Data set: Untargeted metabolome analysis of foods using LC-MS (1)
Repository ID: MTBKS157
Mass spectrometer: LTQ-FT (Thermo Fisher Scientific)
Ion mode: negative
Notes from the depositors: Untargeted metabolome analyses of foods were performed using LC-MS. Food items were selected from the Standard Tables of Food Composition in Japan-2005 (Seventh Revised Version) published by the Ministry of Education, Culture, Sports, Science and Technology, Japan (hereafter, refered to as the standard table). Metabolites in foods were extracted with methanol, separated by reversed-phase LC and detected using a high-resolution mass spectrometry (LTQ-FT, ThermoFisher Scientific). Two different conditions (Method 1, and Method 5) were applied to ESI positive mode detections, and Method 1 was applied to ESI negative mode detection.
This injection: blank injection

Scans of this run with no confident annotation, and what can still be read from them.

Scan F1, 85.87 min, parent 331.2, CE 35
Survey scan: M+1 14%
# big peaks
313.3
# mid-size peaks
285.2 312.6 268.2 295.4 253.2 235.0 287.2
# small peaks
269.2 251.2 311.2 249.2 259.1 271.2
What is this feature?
Ion formula probably C18H35O5-. The call may need more than this one scan.

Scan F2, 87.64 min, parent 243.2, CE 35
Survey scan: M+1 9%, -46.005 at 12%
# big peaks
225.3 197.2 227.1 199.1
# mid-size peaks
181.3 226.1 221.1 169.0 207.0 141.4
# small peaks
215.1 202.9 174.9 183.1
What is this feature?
The ion is C14H27O3-. A better scan would help confirm this.

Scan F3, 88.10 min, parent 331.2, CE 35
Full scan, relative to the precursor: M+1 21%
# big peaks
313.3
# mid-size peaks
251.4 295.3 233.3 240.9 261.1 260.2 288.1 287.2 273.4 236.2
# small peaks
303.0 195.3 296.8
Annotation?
Ion formula probably C18H35O5-. The call may need more than this one scan.

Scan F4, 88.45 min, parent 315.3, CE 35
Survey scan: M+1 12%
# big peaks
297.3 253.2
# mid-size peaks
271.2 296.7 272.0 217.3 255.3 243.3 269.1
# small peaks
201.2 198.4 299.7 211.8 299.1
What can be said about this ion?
Ion formula probably C18H35O4-. The call may need more than this one scan.

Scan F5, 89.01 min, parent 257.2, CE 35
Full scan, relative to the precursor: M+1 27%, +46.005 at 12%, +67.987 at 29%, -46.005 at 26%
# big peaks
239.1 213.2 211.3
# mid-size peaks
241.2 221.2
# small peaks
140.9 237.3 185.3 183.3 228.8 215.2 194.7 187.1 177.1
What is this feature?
Ion formula probably C15H29O3-. The call may need more than this one scan.

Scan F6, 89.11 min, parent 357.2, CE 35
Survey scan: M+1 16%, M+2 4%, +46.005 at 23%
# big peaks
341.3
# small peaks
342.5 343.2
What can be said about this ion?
Ion formula probably C23H33O3-. A better scan would help confirm this.

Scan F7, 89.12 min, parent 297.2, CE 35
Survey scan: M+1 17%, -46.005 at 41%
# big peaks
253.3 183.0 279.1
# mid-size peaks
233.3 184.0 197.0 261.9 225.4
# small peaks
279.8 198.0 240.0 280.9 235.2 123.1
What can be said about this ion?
Ion formula probably C18H33O3-. The call may need more than this one scan. Confidence 0.81.

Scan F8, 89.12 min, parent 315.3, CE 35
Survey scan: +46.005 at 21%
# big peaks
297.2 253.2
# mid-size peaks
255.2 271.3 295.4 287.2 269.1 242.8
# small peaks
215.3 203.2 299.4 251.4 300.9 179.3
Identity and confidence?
Ion formula probably C18H35O4-. The call may need more than this one scan.

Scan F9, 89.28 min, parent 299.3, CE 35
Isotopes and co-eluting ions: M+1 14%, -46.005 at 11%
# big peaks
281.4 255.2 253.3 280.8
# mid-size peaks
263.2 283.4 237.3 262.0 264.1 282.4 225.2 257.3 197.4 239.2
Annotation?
Ion formula probably C18H35O3-. The call may need more than this one scan.

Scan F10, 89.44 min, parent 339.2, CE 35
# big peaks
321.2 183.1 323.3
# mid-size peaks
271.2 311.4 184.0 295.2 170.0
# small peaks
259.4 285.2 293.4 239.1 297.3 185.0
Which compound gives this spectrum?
Ion formula probably C19H31O3S-. The call may need more than this one scan. The spectrum may be mixed.

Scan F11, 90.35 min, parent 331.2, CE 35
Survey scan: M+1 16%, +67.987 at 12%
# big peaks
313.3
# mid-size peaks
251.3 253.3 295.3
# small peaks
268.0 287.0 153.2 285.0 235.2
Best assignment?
Ion formula probably C18H35O5-. This ion alone may not settle the call.

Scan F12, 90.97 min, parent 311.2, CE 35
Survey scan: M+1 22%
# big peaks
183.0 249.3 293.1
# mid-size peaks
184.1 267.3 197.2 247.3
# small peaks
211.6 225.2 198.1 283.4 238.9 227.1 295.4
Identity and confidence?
Ion formula probably C17H27O3S-. The call may need more than this one scan.

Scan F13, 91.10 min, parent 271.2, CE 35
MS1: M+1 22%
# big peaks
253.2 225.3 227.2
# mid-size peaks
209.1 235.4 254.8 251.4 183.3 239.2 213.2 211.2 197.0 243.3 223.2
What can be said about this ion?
Ion formula probably C16H31O3-. The call may need more than this one scan.

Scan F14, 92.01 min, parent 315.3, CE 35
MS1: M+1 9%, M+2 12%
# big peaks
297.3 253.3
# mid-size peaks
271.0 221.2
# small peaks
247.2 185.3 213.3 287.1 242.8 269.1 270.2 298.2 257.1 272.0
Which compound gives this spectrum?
Ion formula probably C18H35O4-. The call may need more than this one scan.

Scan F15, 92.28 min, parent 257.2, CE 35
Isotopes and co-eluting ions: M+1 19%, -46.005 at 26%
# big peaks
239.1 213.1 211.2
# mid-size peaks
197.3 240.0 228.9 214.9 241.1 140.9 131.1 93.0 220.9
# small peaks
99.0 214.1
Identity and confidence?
Ion formula probably C15H29O3-. The call may need more than this one scan.
